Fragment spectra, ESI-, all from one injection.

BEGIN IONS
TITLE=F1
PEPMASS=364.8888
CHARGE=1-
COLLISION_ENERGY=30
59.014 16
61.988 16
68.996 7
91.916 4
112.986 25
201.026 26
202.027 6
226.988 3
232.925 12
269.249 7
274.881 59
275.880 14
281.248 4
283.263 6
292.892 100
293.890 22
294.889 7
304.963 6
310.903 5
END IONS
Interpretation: Reads as inorganic or metal-containing ion. RT 4.7 min.

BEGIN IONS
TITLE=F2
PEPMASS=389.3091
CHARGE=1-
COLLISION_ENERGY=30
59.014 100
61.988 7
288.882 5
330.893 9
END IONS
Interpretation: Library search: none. Candidate ion formulas, none certain: C22H45O3S- (41% of fragment height). Low-mass fragments fit 59.014 C2H3O2-. RT 4.2 min.

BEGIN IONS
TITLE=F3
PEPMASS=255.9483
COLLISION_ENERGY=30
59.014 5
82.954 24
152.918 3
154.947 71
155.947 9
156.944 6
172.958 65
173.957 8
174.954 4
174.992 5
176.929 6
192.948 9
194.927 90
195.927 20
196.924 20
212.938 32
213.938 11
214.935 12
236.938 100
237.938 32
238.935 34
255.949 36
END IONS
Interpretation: Reads as inorganic or metal-containing ion. The spectrum may be mixed. RT 3.5 min.

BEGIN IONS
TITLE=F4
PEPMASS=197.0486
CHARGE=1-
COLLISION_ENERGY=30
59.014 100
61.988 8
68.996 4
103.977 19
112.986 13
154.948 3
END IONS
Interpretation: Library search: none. Candidate ion formulas, none certain: C6H13O5S- (41% of fragment height). Low-mass fragments fit 59.014 C2H3O2-. RT 2.0 min.

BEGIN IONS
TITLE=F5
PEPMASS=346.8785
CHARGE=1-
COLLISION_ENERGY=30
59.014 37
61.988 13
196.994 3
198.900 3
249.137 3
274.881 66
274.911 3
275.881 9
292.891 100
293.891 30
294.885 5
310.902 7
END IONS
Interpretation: Reads as inorganic or metal-containing ion. RT 3.0 min.

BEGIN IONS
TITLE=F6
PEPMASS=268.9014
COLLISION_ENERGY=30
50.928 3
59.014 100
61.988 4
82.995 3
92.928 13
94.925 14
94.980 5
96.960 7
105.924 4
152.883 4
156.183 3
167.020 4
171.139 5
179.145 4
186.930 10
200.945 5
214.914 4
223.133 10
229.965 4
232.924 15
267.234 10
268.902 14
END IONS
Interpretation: Reads as inorganic or metal-containing ion. This scan alone may not settle the call. RT 0.8 min.

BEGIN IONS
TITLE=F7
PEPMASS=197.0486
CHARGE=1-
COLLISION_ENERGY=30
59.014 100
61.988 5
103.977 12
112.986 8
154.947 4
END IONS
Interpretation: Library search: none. Candidate ion formulas, none certain: C6H13O5S- (48% of fragment height). Top candidate: [M-H]- of C6H14O5S. Low-mass fragments fit 59.014 C2H3O2-. RT 2.9 min.

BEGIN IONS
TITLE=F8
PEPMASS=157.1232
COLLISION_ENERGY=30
59.014 31 C2H3O2- (C7H14 lost)
60.017 3
69.034 2 C4H5O- (C5H12O lost)
73.030 2 C3H5O2- (C6H12 lost)
85.029 1
96.960 3
97.029 1
97.066 1
100.934 6
113.061 3 C6H9O2- (C3H8 lost)
113.097 2 C7H13O- (C2H4O lost)
113.926 1
115.921 13
116.928 2
123.902 3
154.947 7
155.071 1
157.123 100 C9H17O2- precursor
END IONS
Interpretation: Ion C9H17O2-, likely [M-H]- of C9H18O2; structure open. RT 0.2 min.

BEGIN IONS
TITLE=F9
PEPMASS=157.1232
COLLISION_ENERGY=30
59.014 100 C2H3O2- (C7H14 lost)
60.017 4
100.934 6
115.921 13
154.948 3
157.123 74 C9H17O2- precursor
END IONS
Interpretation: [M-H]- of C9H18O2; best candidate, uncertain: Heptyl acetate, CCCCCCCOC(C)=O. Class: Carboxylic acids and derivatives. The spectrum may be mixed. RT 3.3 min.
Chance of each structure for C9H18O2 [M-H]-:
- Heptyl acetate, CCCCCCCOC(C)=O (0.66)
- something else (0.34)

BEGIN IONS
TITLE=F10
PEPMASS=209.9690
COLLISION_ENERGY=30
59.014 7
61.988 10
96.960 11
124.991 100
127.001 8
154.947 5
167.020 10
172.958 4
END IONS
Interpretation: Reads as inorganic or metal-containing ion. This scan alone may not settle the call. RT 0.9 min.

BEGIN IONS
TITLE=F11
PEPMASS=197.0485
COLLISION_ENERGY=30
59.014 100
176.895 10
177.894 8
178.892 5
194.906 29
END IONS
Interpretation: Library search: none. Candidate ion formulas, none certain: C6H13O5S- (41% of fragment height). Low-mass fragments fit 59.014 C2H3O2-. RT 0.0 min.

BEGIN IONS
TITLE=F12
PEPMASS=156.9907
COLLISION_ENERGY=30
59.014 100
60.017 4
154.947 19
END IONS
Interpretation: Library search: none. No formula scored well. Precursor loses H3PO4 to 59.014. Low-mass fragments fit 59.014 C2H3O2-. The spectrum may be mixed. RT 2.2 min.

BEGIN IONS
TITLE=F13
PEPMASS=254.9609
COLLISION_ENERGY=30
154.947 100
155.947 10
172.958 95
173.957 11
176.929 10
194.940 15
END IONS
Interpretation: Reads as inorganic or metal-containing ion. The spectrum may be mixed. RT 0.9 min.

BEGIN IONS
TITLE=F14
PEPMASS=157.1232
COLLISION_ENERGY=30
59.014 100 C2H3O2- (C7H14 lost)
60.017 4
100.934 6
115.921 10
157.123 57 C9H17O2- precursor
END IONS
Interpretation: [M-H]- of C9H18O2; best candidate, uncertain: Heptyl acetate, CCCCCCCOC(C)=O. Class: Carboxylic acids and derivatives. The spectrum may be mixed. RT 2.4 min.
Chance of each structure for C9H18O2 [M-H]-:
- Heptyl acetate, CCCCCCCOC(C)=O (0.66)
- something else (0.34)

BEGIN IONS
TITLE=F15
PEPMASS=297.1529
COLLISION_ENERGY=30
59.014 100 C2H3O2-
82.954 4
96.960 6
124.991 55
183.011 6 C8H7O3S-
239.059 8
277.878 3
297.153 79 C16H25O3S- precursor
END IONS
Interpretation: Best ion formula, uncertain: C16H25O3S-. This spectrum alone may not be enough to confirm it. RT 0.1 min.
Chance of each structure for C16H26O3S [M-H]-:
- 4-decan-3-ylbenzenesulfonic acid, CCCCCCCC(CC)c1ccc(S(=O)(=O)O)cc1 (0.17)
- something else (0.83)

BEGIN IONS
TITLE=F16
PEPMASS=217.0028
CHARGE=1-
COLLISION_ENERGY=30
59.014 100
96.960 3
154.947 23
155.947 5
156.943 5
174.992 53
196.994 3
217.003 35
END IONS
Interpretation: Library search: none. No formula scored well. Precursor loses C2H2O to 174.992. Low-mass fragments fit 59.014 C2H3O2-. RT 0.0 min.

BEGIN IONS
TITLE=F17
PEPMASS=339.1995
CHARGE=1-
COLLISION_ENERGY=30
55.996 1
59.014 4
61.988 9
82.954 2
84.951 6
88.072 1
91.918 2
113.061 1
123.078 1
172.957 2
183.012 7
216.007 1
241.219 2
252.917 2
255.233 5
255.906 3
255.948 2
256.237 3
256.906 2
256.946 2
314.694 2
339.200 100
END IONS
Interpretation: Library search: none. No formula scored well. Low-mass fragments fit 113.061 C6H9O2-, 59.014 C2H3O2-. RT 4.5 min.

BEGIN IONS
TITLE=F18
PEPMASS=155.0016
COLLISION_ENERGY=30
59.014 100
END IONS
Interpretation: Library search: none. Candidate ion formulas, none certain: C3H7O5S- (83% of fragment height). Top candidate: [M-H]- of C3H8O5S. Low-mass fragments fit 59.014 C2H3O2-. RT 2.3 min.

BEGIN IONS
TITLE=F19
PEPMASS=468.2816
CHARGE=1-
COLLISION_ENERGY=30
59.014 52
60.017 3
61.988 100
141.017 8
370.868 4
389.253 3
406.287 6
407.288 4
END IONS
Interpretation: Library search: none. Candidate ion formulas, none certain: C21H42NO10- (56% of fragment height). Low-mass fragments fit 59.014 C2H3O2-. RT 1.1 min.

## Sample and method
Sample origin: Homo sapiens
MS platform: Thermo Q Exactive Orbitrap
Sample metadata: clinical group: healthy control; material: blood serum; treatment: C; chromatography: Reversed phase; ACQUITY UPLC BEH C18 (50 x 2.1 mm, 1.7 µm); sample source: Blood serum
Dataset: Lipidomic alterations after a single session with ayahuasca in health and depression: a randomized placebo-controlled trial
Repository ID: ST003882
